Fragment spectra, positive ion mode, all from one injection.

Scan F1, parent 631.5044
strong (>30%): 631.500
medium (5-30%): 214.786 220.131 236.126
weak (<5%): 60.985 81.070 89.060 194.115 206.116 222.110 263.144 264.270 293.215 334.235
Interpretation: Low-mass fragments fit 89.060 C4H9O2+, 81.070 C6H9+. No confident formula. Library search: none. RT = 5.6 min

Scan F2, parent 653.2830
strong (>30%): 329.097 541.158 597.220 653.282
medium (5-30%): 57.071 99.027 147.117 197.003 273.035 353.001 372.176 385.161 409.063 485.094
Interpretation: Low-mass fragments fit 147.117 C11H15+, 57.071 C4H9+. No confident formula. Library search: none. RT = 4.7 min

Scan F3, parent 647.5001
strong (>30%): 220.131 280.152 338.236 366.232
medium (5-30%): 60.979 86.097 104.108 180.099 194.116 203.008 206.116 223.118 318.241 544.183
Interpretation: Low-mass fragments fit 104.108 C5H14NO+, 86.097 C5H12N+. No confident formula. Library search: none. RT = 4.6 min

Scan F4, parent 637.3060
strong (>30%): 637.306 [precursor]
medium (5-30%): 57.071 [C4H9+] 147.117 [C11H15+] 337.024 [C11H15O8P2+] 393.086 [C15H23O8P2+] 525.181 [C25H35O8P2+] 581.245 [C29H43O8P2+ (loss of C4H8)]
weak (<5%): 83.050 [C5H7O+] 89.060 260.993 [C5H11O8P2+] 320.258 413.056 [C17H19O8P2+] 449.148 469.118 [C21H27O8P2+]
Interpretation: [M+H]+ of C33H50O8P2; best candidate, uncertain: CC(C)(C)c1ccc(OP2(=O)OCC3(CO2)COP(=O)(Oc2ccc(C(C)(C)C)cc2C(C)(C)C)OC3)c(C(C)(C)C)c1. Estimated probability 0.63. RT = 5.0 min.
Structure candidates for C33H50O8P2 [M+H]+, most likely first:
  CC(C)(C)c1ccc(OP2(=O)OCC3(CO2)COP(=O)(Oc2ccc(C(C)(C)C)cc2C(C)(C)C)OC3)c(C(C)(C)C)c1 0.63
  something else 0.37

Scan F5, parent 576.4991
strong (>30%): 67.055 [C5H7+] 69.071 [C5H9+] 81.070 [C6H9+] 83.086 [C6H11+] 95.086 [C7H11+] 97.101 [C7H13+] 109.102 [C8H13+] 123.117 [C9H15+] 245.225 263.237 [C18H31O+] 279.232 [C18H31O2+]
medium (5-30%): 57.071 [C4H9+] 71.086 [C5H11+] 280.263
Interpretation: Best ion formula, uncertain: C36H66NO4+. Estimated probability 0.56. RT = 5.8 min.
Structure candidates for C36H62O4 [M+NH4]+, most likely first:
  CCCCCC=CCC=CCCCCCCCC(=O)OC(CCCCCCC=CCC=CCCCCC)C(=O)O 0.14
  something else 0.86

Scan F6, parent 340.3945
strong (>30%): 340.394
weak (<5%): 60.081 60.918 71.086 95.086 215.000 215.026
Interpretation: Best ion formula, uncertain: C23H50N+. A better scan would help confirm this. RT = 5.1 min

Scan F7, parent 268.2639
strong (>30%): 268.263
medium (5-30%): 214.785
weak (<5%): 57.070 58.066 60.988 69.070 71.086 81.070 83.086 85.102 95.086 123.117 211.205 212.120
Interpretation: Best ion formula, uncertain: C17H34NO+. RT = 5.3 min

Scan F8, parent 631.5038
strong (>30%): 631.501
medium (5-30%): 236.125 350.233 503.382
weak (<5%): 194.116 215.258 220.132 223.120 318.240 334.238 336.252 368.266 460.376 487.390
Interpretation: No confident formula. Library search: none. RT = 4.9 min

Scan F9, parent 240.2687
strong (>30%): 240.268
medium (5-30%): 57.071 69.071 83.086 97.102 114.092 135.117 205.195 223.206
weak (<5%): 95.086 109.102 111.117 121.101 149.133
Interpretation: Ion C16H34N+, likely [M+H]+ of C16H33N; structure open. The spectrum may be mixed. RT = 4.6 min

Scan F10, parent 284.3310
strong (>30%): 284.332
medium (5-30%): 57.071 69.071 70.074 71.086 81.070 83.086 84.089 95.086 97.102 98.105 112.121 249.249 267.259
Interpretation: The ion is C19H42N+. A better scan would help confirm this. The spectrum may be mixed. RT = 4.7 min

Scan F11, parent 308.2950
strong (>30%): 291.268 [C20H35O+ (loss of NH3)] 308.294 [precursor]
medium (5-30%): 57.070 [C4H9+] 67.055 [C5H7+] 69.071 [C5H9+] 81.070 [C6H9+] 83.086 [C6H11+] 95.086 [C7H11+] 97.102 [C7H13+] 109.101 [C8H13+] 111.117 [C8H15+] 121.101 [C9H13+] 123.117 [C9H15+] 273.257
Interpretation: A weak lead: FA 20:2 amide, C20H37NO, [M+H]+. Estimated probability 0.62. RT = 4.9 min

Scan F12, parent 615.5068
strong (>30%): 615.507 [precursor]
medium (5-30%): 318.241 [C18H33NNaO2+] 334.235 [C18H33NNaO3+]
weak (<5%): 60.911 89.060 107.997 215.037 215.062 319.245 320.260 [C20H34NO2+] 336.251 [C18H35NNaO3+]
Interpretation: Best ion formula, uncertain: C36H68N2NaO4+. Estimated probability 0.65. RT = 4.9 min.
Structure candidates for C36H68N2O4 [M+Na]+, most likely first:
  CCCCCCCCC=CCCCCCCCC(=O)NOONC(=O)CCCCCCCC=CCCCCCCCC (in silico) 0.16
  something else 0.84

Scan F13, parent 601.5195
strong (>30%): 67.055 [C5H7+] 69.071 [C5H9+] 81.070 [C6H9+] 83.086 [C6H11+] 89.060 95.086 [C7H11+] 97.102 [C7H13+] 109.101 [C8H13+] 121.101 [C9H13+] 214.861
medium (5-30%): 57.071 [C4H9+] 93.070 [C7H9+] 133.086 135.117 [C10H15+]
Interpretation: Ion C39H69O4+, likely [M+H-H2O]+ of C39H70O5; structure open. Class: Glycerolipids. Estimated probability 0.88. RT = 5.3 min

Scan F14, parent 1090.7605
strong (>30%): 100.113 [C6H14N+] 114.092 [C6H12NO+] 128.107 [C7H14NO+] 142.087 [C7H12NO2+] 156.102 [C8H14NO2+] 199.144 [C10H19N2O2+] 224.165 [C13H22NO2+] 298.213 [C15H28N3O3+] 323.234 [C18H31N2O3+] 341.218 397.282 425.314
medium (5-30%): 171.150 [C9H19N2O+] 694.489
Interpretation: Ion C55H100N11O11+, likely [M+H]+ of C55H99N11O11; structure open. Estimated probability 0.78. RT = 5.8 min.
Structure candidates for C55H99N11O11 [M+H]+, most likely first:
  CCC1NC(=O)CN(C)C(=O)C(C(C)C)N(C)C(=O)C(CC(C)C)N(C)C(=O)C(CC(C)C)N(C)C(=O)C(C)NC(=O)C(C)NC(=O)C(CC(C)C)N(C)C(=O)C(C(C)C)NC(=O)C(CC(C)C)N(C)C(=O)CN(C)C1=O 0.17
  something else 0.83

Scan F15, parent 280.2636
strong (>30%): 81.070 [C6H9+] 95.086 [C7H11+] 109.101 [C8H13+] 245.226 [C18H29+ (loss of H2O + NH3)] 263.237 [C18H31O+ (loss of NH3)] 280.264 [precursor]
medium (5-30%): 57.070 [C4H9+] 67.055 [C5H7+] 69.071 [C5H9+] 83.086 [C6H11+] 97.101 [C7H13+] 121.102 [C9H13+] 123.117 [C9H15+] 135.117 [C10H15+]
Interpretation: Probably FA 18:2 amide, C18H33NO, as [M+H]+. Estimated probability 0.77. RT = 5.0 min

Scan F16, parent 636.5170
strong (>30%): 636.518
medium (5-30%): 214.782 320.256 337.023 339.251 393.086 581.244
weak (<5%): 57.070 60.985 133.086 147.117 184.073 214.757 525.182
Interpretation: Low-mass fragments fit 147.117 C11H15+, 57.070 C4H9+. No confident formula. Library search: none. RT = 4.9 min

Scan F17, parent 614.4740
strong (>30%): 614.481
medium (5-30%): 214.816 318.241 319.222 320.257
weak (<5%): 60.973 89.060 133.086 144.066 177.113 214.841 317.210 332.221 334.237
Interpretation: Low-mass fragments fit 144.066 C6H10NO3+, 133.086 C6H13O3+, 89.060 C4H9O2+. No confident formula. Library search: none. RT = 5.0 min

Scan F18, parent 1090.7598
strong (>30%): 100.113 [C6H14N+] 114.092 [C6H12NO+] 142.086 [C7H12NO2+] 156.102 [C8H14NO2+] 199.144 [C10H19N2O2+] 214.774 224.164 298.212 323.233 341.218 425.312 567.384
medium (5-30%): 171.149 397.280
Interpretation: Ion C55H100N11O11+, likely [M+H]+ of C55H99N11O11; structure open. Estimated probability 0.78. RT = 4.7 min.
Structure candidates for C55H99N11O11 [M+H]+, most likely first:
  CCC1NC(=O)CN(C)C(=O)C(C(C)C)N(C)C(=O)C(CC(C)C)N(C)C(=O)C(CC(C)C)N(C)C(=O)C(C)NC(=O)C(C)NC(=O)C(CC(C)C)N(C)C(=O)C(C(C)C)NC(=O)C(CC(C)C)N(C)C(=O)CN(C)C1=O 0.17
  something else 0.83

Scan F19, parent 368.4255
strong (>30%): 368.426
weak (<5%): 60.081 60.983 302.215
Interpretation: Best ion formula, uncertain: C25H54N+. RT = 4.8 min

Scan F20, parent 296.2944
strong (>30%): 296.296 [precursor]
medium (5-30%): 57.071 [C4H9+] 69.071 [C5H9+] 71.086 [C5H11+] 83.086 [C6H11+] 95.086 [C7H11+] 97.102 [C7H13+] 128.107 [C7H14NO+] 279.232
weak (<5%): 58.029 [C2H4NO+] 81.071 [C6H9+] 109.102 [C8H13+] 114.092 [C6H12NO+] 142.123 [C8H16NO+]
Interpretation: A weak lead: FA 19:1 amide, C19H37NO, [M+H]+. Estimated probability 0.56. RT = 4.9 min

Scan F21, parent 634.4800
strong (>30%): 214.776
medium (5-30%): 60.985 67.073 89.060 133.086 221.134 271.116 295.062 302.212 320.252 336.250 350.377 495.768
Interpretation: Best ion formula, uncertain: C34H69NO7P+. The call may need more than this one scan. RT = 5.3 min

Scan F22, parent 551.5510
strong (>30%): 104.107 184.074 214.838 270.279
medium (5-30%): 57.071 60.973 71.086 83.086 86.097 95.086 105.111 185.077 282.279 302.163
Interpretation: Low-mass fragments fit 104.107 C5H14NO+, 95.086 C7H11+, 86.097 C5H12N+, 83.086 C6H11+, 71.086 C5H11+, 57.071 C4H9+. No confident formula. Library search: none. RT = 4.9 min

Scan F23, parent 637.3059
strong (>30%): 214.761 525.182 [C25H35O8P2+] 581.244 [C29H43O8P2+ (loss of C4H8)]
medium (5-30%): 57.070 [C4H9+] 60.985 85.102 [C6H13+] 89.060 133.086 147.117 [C11H15+] 214.786 337.025 [C11H15O8P2+] 393.087 [C15H23O8P2+] 469.117 637.302 [precursor]
Interpretation: [M+H]+ of C33H50O8P2; best candidate, uncertain: CC(C)(C)c1ccc(OP2(=O)OCC3(CO2)COP(=O)(Oc2ccc(C(C)(C)C)cc2C(C)(C)C)OC3)c(C(C)(C)C)c1. A better scan would help confirm this. Estimated probability 0.60. RT = 5.3 min.
Structure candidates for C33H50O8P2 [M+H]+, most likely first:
  CC(C)(C)c1ccc(OP2(=O)OCC3(CO2)COP(=O)(Oc2ccc(C(C)(C)C)cc2C(C)(C)C)OC3)c(C(C)(C)C)c1 0.60
  something else 0.40

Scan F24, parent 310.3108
strong (>30%): 310.311 [precursor]
medium (5-30%): 57.071 [C4H9+] 72.045 [C3H6NO+] 142.123 [C8H16NO+] 214.945 250.178
weak (<5%): 69.070 [C5H9+] 71.086 [C5H11+] 83.086 [C6H11+] 95.086 [C7H11+] 97.102 [C7H13+] 114.092 [C6H12NO+] 128.107 [C7H14NO+] 156.138 [C9H18NO+]
Interpretation: A weak lead: FA 20:1 amide, C20H39NO, [M+H]+. Estimated probability 0.55. RT = 5.3 min

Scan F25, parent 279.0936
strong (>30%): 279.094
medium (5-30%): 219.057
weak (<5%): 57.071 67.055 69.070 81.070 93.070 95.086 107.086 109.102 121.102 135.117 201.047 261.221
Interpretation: The ion is C18H16OP+. RT = 4.6 min

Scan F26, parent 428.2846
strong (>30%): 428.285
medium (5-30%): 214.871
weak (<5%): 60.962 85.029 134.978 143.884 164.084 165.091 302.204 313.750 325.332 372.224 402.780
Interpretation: Precursor loses C4H8 to 372.224. Low-mass fragments fit 85.029 C4H5O2+. No confident formula. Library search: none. RT = 5.3 min

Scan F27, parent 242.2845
strong (>30%): 242.285 [precursor]
weak (<5%): 142.159 [C9H20N+] 184.206 [C12H26N+ (loss of C4H10)] 186.222 [C12H28N+ (loss of C4H8)] 217.052
Interpretation: Likely Tetrabutylammonium, CCCC[N+](CCCC)(CCCC)CCCC or a close isomer (C16H36N, [M]+). Estimated probability 0.88. RT = 5.3 min.
Structure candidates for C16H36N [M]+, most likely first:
  Tetrabutylammonium, CCCC[N+](CCCC)(CCCC)CCCC 0.48
  something else 0.52

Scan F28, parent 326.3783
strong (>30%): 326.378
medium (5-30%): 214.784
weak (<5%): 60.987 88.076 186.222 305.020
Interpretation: Best ion formula, uncertain: C22H48N+. RT = 5.3 min

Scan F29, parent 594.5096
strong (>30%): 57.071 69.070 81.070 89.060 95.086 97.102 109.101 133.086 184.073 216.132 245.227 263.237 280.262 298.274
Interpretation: Low-mass fragments fit 109.101 C8H13+, 97.102 C7H13+, 95.086 C7H11+, 89.060 C4H9O2+, 81.070 C6H9+, 69.070 C5H9+, 57.071 C4H9+. No confident formula. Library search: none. RT = 5.9 min

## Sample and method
Species: Mus musculus
Mass spectrometer: Thermo Q Exactive HF-X Orbitrap
Genotype: wild type
Extract: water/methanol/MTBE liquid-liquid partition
Method: reversed phase C18 lipidomics, positive/negative switching
Material: liver
Strain: C57BL/6J
Sample metadata: chromatography: Reversed phase; Acquity BEH C18 (100 x 2.1mm, 1.7um)
Project: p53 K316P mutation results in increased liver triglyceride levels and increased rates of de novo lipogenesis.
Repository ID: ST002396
